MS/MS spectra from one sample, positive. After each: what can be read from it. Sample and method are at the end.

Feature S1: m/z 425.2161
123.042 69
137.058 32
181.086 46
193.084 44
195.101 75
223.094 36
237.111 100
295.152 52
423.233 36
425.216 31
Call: Ion C20H34NaO8+, likely [M+Na]+ of C20H34O8; structure open. Eluted at 591 s.
Annotated peaks: 425.216 C20H34NaO8+ precursor; 223.094 C10H16NaO4+; 193.084 C9H14NaO3+

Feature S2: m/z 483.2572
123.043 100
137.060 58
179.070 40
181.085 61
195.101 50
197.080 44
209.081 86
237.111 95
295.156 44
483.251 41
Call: Ion formula probably C23H40NaO9+. A better scan would help confirm this. Eluted at 553 s.
Annotated peaks: 295.156 C16H23O5+ (loss of C7H17NaO4)

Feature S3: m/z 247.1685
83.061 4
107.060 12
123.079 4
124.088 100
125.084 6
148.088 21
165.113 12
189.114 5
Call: Ion formula probably C12H19N6+. Eluted at 581 s.
Annotated peaks: 189.114 C10H13N4+ (loss of C2H6N2); 165.113 C8H13N4+ (loss of C4H6N2); 148.088 C8H10N3+ (loss of C4H9N3); 125.084 C5H9N4+ (loss of C7H10N2); 124.088 C6H10N3+ (loss of C6H9N3); 107.060 C6H7N2+ (loss of C6H12N4)

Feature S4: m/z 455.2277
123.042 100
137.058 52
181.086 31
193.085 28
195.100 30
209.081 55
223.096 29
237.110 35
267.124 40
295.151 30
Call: Ion C21H36NaO9+, likely [M+Na]+ of C21H36O9; structure open. A better scan would help confirm this. Eluted at 581 s.
Annotated peaks: 295.151 C14H24NaO5+ (loss of C7H12O4)

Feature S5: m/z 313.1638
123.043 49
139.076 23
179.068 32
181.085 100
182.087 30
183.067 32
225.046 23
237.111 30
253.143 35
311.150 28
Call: Ion C14H26NaO6+, likely [M+Na]+ of C14H26O6; structure open. Eluted at 560 s.
Annotated peaks: 253.143 C12H22NaO4+ (loss of C2H4O2); 139.076 C8H11O2+ (loss of C6H15NaO4)

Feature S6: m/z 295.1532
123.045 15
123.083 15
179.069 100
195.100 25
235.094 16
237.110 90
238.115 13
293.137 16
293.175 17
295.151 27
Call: Ion formula probably C14H24NaO5+. Eluted at 600 s.
Annotated peaks: 295.151 C14H24NaO5+ precursor; 235.094 C11H16NaO4+ (loss of C3H8O)
Chance of each structure for C14H24O5 [M+Na]+: 1,2-bis[(4S)-2,2-dimethyl-1,3-dioxolan-4-yl]but-3-en-2-ol, C=CC(O)(CC1COC(C)(C)O1)C1COC(C)(C)O1 0.16; other 0.84

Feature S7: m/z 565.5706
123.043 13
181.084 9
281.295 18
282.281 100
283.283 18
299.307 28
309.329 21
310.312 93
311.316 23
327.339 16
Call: Ion formula probably C36H73N2O2+. A better scan would help confirm this. Eluted at 554 s.
Annotated peaks: 327.339 C20H43N2O+; 310.312 C20H40NO+; 309.329 C20H41N2+; 299.307 C18H39N2O+; 282.281 C18H36NO+; 281.295 C18H37N2+
Chance of each structure for C36H72N2O2 [M+H]+: N-[2-(hexadecanoylamino)ethyl]octadecanamide, CCCCCCCCCCCCCCCCCC(=O)NCCNC(=O)CCCCCCCCCCCCCCC 0.13; N-[4-(hexadecanoylamino)butyl]hexadecanamide, CCCCCCCCCCCCCCCC(=O)NCCCCNC(=O)CCCCCCCCCCCCCCC 0.09; other 0.78

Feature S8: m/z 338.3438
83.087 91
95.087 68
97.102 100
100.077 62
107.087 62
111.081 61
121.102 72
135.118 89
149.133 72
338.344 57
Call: A weak lead: FA 22:1 amide, C22H43NO, [M+H]+. Eluted at 546 s.
Annotated peaks: 338.344 C22H44NO+ precursor; 149.133 C11H17+ (loss of C11H27NO); 135.118 C10H15+; 121.102 C9H13+; 111.081 C7H11O+; 107.087 C8H11+; 100.077 C5H10NO+; 97.102 C7H13+; 95.087 C7H11+; 83.087 C6H11+

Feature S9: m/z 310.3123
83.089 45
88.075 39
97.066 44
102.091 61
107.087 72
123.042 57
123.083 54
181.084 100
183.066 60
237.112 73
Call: Ion formula probably C20H40NO+. A better scan would help confirm this. Much of the strong signal is not assigned to this ion. Eluted at 551 s.

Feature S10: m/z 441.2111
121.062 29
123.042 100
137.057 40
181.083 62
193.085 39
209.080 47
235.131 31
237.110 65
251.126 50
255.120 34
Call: Ion C20H34NaO9+, likely [M+Na]+ of C20H34O9; structure open. A better scan would help confirm this. Eluted at 600 s.
Annotated peaks: 235.131 C12H20NaO3+; 121.062 C6H10NaO+

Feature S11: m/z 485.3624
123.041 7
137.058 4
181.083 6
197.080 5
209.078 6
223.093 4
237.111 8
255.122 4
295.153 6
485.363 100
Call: Ion formula probably C29H50NaO4+. This ion alone may not settle the call. Eluted at 555 s.
Annotated peaks: 485.363 C29H50NaO4+ precursor; 223.093 C10H16NaO4+

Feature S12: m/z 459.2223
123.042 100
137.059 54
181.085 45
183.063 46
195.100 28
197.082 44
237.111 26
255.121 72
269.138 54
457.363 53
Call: Reads as magnesium adduct ion (MgC16H38N3O8Cl+). Eluted at 622 s.

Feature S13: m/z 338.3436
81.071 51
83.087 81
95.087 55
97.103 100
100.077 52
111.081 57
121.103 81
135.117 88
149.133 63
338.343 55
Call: Ion C22H44NO+, likely [M+H]+ of C22H43NO; structure open. Likely class: Fatty Acyls. Eluted at 579 s.
Annotated peaks: 338.343 C22H44NO+ precursor; 149.133 C11H17+ (loss of C11H27NO); 135.117 C10H15+; 121.103 C9H13+; 111.081 C7H11O+; 100.077 C5H10NO+; 97.103 C7H13+; 95.087 C7H11+; 83.087 C6H11+; 81.071 C6H9+

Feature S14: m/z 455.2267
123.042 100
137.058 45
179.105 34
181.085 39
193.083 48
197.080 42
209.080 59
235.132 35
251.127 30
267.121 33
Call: Ion formula probably C21H36NaO9+. A better scan would help confirm this. Eluted at 613 s.
Annotated peaks: 193.083 C9H14NaO3+

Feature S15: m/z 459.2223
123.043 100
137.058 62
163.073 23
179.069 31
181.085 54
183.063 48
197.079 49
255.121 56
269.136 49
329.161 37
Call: Ion formula probably C20H36NaO10+. This ion alone may not settle the call. Eluted at 593 s.
Annotated peaks: 269.136 C12H22NaO5+ (loss of C8H14O5); 183.063 C7H12NaO4+; 163.073 C8H12NaO2+

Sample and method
Sample origin: Ceratotherium simum simum
Acquired on: maXis
Preparation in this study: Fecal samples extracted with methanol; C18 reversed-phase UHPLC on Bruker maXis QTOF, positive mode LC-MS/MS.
Material: feces
Method: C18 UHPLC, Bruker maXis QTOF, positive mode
Extract: methanol
Project: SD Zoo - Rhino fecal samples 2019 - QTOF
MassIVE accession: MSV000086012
